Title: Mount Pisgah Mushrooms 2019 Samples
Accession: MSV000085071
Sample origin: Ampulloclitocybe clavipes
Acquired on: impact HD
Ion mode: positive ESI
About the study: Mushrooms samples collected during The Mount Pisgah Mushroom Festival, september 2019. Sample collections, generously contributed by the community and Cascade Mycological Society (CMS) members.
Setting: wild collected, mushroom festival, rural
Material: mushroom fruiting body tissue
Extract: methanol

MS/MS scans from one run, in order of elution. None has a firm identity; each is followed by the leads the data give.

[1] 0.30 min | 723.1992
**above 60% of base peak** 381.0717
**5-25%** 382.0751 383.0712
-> Tentative formulas, best first: C21H43N2O23S+, score 0.89.

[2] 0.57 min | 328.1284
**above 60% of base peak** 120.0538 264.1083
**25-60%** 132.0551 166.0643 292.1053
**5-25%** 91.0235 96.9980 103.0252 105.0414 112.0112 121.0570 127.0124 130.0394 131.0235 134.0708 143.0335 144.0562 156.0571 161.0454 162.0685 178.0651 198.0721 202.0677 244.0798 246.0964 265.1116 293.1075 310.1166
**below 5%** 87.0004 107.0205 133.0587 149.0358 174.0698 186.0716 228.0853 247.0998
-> Losses from the precursor: H2O to 310.1166, 2 H2O to 292.1053. By mass alone: 134.0708 C7H8N3+, 132.0551 C7H6N3+, 130.0394 C7H4N3+.

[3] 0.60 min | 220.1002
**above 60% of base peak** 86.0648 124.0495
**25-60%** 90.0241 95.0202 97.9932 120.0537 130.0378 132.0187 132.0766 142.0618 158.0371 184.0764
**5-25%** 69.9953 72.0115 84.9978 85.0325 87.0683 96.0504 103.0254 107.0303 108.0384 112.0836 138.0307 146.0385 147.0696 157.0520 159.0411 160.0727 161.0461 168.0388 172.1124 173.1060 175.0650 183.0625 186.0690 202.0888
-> Losses from the precursor: H2O to 202.0888.

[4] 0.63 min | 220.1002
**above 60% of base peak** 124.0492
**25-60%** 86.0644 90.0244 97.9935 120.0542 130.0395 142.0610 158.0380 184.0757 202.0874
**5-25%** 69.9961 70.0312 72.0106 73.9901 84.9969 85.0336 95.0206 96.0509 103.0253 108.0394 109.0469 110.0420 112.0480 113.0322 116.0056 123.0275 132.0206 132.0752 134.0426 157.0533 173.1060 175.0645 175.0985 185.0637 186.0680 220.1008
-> Losses from the precursor: H2O + NH3 to 185.0637.

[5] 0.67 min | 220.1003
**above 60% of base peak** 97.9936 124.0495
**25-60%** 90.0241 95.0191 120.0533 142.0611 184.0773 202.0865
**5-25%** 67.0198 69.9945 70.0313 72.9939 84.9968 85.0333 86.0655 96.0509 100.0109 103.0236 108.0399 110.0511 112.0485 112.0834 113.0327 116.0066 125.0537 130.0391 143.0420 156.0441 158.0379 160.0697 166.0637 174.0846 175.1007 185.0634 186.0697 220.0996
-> Losses from the precursor: H2O + NH3 to 185.0634.

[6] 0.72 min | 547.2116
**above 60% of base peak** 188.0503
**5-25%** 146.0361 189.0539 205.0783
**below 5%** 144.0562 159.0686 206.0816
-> Tentative formulas, best first: C27H35N2O8S+, score 0.16.

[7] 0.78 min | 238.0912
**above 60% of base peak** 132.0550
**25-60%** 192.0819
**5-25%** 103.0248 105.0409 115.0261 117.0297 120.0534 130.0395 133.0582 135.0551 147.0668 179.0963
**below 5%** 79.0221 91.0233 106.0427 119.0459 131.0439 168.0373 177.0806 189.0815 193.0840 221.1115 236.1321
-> By mass alone: 132.0550 C7H6N3+, 130.0395 C7H4N3+.

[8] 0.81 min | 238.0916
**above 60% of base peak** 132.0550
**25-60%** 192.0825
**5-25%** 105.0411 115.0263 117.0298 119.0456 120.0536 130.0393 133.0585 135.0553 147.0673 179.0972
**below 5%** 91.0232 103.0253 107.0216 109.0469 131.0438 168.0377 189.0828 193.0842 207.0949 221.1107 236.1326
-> By mass alone: 132.0550 C7H6N3+, 130.0393 C7H4N3+.

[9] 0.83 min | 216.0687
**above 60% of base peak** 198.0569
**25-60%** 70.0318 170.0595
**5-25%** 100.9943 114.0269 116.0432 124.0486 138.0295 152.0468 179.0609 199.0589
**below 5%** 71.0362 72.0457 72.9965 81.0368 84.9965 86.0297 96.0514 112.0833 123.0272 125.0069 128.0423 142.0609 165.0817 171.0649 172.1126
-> Losses from the precursor: H2O to 198.0569.

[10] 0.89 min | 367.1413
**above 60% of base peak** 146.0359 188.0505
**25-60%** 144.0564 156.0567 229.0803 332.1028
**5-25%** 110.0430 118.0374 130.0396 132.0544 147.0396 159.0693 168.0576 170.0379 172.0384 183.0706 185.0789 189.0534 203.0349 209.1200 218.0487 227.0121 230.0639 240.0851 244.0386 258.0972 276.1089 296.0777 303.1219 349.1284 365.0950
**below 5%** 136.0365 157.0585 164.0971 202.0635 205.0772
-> Losses from the precursor: H2O + NH3 to 332.1028. By mass alone: 130.0396 C7H4N3+.

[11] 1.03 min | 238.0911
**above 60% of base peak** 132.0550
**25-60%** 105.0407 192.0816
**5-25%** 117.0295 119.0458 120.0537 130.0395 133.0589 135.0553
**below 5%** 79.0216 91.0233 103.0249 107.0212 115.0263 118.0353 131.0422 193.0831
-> By mass alone: 132.0550 C7H6N3+, 130.0395 C7H4N3+.

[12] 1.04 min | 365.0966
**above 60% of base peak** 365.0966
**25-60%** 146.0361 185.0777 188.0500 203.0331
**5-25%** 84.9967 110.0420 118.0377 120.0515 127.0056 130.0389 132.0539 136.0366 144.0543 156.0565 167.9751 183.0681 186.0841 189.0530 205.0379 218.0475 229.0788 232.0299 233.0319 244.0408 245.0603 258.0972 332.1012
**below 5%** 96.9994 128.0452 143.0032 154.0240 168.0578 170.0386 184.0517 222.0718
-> Tentative formulas, best first: C14H18N2NaO8+, score 0.24.

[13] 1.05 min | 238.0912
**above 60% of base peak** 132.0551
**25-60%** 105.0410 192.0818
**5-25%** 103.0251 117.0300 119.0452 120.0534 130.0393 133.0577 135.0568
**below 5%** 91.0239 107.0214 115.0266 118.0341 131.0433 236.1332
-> By mass alone: 132.0551 C7H6N3+, 130.0393 C7H4N3+.

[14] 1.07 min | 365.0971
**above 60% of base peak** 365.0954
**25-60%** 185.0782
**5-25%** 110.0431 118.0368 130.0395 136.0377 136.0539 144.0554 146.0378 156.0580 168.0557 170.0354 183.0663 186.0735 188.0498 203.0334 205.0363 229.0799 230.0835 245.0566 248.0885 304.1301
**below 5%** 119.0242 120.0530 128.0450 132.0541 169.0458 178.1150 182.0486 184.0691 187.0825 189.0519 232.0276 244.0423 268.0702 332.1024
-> By mass alone: 144.0554 C8H6N3+, 130.0395 C7H4N3+.

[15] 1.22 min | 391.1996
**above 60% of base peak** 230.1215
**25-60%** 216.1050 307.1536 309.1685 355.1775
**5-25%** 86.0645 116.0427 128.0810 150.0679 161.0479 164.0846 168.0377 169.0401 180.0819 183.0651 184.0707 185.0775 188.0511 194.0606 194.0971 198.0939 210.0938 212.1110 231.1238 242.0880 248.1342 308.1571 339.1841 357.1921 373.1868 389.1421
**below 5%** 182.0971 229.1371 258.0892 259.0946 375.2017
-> Losses from the precursor: 2 H2O to 355.1775. By mass alone: 128.0810 C5H10N3O+.

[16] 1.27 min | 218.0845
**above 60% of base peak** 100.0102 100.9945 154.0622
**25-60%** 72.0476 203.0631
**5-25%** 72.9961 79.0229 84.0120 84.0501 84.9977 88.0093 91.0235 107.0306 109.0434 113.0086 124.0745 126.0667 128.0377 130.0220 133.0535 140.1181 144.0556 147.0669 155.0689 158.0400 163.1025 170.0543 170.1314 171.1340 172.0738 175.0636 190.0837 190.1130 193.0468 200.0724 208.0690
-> By mass alone: 140.1181 C7H14N3+.
